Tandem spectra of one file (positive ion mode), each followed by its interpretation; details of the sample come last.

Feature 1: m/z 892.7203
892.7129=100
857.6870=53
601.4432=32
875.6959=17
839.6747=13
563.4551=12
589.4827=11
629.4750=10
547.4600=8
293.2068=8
Mass differences fit NH3 to 875.6959, H2O + NH3 to 857.6870. No formula scored well. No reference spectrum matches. Eluted at 6.9 min.

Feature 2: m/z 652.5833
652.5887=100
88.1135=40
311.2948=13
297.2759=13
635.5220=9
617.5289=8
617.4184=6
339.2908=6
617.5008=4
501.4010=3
Ion formula probably C40H78NO5+. Eluted at 6.9 min.

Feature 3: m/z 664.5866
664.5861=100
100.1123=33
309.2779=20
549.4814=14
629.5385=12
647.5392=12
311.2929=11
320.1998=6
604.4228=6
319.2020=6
Ion formula probably C41H78NO5+. Eluted at 6.9 min.

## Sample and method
Run type: pooled QC
Method: positive ion mode
Data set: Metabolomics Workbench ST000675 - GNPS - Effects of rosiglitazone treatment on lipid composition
